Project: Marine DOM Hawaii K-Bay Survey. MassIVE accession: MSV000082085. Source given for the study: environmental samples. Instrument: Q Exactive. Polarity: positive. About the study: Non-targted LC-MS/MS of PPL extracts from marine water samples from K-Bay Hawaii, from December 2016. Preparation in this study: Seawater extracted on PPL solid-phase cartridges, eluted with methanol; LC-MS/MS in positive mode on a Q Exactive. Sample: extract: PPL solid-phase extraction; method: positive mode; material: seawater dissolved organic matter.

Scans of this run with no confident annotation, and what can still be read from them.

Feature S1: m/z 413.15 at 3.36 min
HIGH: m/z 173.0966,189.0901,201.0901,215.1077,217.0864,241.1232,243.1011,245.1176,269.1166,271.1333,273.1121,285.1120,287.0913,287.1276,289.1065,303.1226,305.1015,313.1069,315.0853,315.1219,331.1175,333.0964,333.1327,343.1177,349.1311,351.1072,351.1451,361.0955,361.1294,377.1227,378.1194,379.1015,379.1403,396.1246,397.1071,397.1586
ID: Likely metal adduct ion.

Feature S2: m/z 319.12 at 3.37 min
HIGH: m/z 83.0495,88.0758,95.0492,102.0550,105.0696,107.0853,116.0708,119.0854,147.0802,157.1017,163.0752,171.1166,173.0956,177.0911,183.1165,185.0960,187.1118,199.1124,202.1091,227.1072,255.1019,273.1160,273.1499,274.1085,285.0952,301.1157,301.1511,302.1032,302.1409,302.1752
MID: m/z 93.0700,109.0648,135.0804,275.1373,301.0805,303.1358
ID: Low-mass fragments fit 171.1166 C13H15+, 157.1017 C12H13+, 119.0854 C9H11+, 116.0708 C5H10NO2+, 107.0853 C8H11+, 105.0696 C8H9+, 102.0550 C4H8NO2+, 93.0700 C7H9+, 88.0758 C4H10NO+, 83.0495 C5H7O+.

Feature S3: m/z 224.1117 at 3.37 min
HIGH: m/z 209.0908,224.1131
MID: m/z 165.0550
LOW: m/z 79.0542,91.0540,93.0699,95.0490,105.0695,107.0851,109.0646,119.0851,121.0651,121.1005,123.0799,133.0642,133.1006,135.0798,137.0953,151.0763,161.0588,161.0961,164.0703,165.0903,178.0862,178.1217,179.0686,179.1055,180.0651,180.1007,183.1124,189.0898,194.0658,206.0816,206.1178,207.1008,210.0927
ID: Low-mass fragments fit 133.1006 C10H13+, 121.0651 C8H9O+, 119.0851 C9H11+, 107.0851 C8H11+, 105.0695 C8H9+, 93.0699 C7H9+, 91.0540 C7H7+, 79.0542 C6H7+.

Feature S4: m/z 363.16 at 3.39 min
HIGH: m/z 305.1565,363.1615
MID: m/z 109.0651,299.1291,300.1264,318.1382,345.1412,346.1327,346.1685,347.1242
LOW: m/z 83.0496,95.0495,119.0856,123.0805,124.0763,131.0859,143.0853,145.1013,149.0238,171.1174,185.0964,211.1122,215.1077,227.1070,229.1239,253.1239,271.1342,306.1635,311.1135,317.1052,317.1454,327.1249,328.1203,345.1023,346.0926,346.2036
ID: Low-mass fragments fit 171.1174 C13H15+, 145.1013 C11H13+, 143.0853 C11H11+, 131.0859 C10H11+, 124.0763 C7H10NO+, 119.0856 C9H11+, 109.0651 C7H9O+, 95.0495 C6H7O+, 83.0496 C5H7O+.

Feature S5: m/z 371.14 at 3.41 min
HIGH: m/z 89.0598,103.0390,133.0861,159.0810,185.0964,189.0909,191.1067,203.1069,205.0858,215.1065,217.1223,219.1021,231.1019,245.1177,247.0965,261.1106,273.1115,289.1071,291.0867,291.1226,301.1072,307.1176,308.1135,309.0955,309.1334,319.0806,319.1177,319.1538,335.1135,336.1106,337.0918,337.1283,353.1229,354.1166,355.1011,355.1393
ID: Likely calcium adduct ion: CaC13H31O7S+.

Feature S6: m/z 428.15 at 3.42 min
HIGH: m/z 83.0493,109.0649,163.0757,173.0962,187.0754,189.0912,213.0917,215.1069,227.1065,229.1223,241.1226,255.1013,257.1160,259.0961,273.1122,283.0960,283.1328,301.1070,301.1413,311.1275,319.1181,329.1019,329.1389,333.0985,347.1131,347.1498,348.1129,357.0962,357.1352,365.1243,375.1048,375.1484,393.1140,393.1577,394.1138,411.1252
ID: No annotation.

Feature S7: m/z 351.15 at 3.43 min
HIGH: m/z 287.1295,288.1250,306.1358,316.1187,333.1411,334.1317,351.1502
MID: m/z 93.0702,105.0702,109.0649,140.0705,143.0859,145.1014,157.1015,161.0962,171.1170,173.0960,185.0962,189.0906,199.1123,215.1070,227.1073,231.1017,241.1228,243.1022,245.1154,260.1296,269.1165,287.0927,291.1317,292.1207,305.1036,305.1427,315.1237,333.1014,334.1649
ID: Low-mass fragments fit 171.1170 C13H15+, 157.1015 C12H13+, 145.1014 C11H13+, 143.0859 C11H11+, 105.0702 C8H9+, 93.0702 C7H9+.

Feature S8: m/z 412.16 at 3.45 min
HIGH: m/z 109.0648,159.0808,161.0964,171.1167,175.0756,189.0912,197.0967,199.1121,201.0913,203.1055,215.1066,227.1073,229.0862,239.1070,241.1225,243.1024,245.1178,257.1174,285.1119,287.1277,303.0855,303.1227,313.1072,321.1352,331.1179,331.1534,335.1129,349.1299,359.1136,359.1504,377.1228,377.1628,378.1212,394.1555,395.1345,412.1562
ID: Low-mass fragments fit 171.1167 C13H15+.

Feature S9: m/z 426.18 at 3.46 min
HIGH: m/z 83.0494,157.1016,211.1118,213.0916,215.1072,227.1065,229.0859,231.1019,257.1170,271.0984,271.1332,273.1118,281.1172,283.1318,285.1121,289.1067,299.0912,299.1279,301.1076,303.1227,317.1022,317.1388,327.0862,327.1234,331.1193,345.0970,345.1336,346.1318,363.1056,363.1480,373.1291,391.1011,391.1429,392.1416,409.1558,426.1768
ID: Likely metal adduct ion.

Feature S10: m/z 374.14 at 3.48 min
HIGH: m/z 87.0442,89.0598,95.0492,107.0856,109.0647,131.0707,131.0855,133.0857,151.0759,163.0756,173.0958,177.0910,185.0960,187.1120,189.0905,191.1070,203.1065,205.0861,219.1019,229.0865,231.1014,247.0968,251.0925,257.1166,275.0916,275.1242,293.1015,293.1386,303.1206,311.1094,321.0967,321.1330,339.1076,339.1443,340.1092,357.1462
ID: Likely calcium adduct ion: CaC16H29NO4Cl+. This scan alone may not settle the call.

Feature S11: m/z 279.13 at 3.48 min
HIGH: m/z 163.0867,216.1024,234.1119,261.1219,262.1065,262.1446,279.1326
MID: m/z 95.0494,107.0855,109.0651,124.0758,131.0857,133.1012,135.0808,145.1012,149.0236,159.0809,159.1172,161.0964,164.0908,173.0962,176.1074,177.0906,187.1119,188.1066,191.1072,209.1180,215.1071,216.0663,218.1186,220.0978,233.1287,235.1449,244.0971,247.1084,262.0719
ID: Low-mass fragments fit 135.0808 C9H11O+, 109.0651 C7H9O+, 107.0855 C8H11+, 95.0494 C6H7O+.

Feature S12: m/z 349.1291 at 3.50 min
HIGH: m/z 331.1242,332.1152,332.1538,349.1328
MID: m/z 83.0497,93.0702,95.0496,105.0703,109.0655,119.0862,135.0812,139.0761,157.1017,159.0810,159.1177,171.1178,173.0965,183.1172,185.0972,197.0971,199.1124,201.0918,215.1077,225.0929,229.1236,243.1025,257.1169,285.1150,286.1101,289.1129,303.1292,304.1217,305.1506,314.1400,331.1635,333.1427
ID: Low-mass fragments fit 171.1178 C13H15+, 159.1177 C12H15+, 157.1017 C12H13+, 139.0761 C8H11O2+, 135.0812 C9H11O+, 119.0862 C9H11+, 109.0655 C7H9O+, 105.0703 C8H9+, 95.0496 C6H7O+, 93.0702 C7H9+, 83.0497 C5H7O+.

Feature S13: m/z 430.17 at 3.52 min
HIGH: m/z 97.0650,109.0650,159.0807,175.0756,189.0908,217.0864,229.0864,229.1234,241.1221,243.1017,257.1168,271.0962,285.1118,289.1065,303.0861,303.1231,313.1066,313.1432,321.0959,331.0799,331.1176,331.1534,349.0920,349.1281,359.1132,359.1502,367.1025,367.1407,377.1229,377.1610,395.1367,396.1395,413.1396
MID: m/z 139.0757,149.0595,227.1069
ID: Unassigned.

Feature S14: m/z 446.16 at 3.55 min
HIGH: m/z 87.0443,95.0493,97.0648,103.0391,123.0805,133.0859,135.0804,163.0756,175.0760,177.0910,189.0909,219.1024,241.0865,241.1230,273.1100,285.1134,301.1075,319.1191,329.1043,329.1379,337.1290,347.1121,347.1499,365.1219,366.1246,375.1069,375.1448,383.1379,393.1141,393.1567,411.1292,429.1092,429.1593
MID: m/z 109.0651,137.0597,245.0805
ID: Low-mass fragments fit 109.0651 C7H9O+, 103.0391 C4H7O3+, 87.0443 C4H7O2+.

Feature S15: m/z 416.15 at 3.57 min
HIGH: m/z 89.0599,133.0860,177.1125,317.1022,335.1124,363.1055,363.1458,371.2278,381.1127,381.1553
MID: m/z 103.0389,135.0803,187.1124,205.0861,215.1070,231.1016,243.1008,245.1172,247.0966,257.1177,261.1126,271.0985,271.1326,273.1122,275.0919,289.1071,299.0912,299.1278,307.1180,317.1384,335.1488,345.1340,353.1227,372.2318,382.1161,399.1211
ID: Low-mass fragments fit 103.0389 C4H7O3+, 89.0599 C4H9O2+.

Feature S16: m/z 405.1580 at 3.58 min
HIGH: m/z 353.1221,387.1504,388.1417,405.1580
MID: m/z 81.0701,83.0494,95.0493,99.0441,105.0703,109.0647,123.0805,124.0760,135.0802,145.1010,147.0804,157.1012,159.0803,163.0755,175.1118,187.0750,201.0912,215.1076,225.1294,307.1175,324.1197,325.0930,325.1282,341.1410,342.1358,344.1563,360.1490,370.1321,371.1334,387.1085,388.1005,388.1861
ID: Low-mass fragments fit 157.1012 C12H13+, 145.1010 C11H13+, 124.0760 C7H10NO+, 105.0703 C8H9+, 83.0494 C5H7O+, 81.0701 C6H9+.
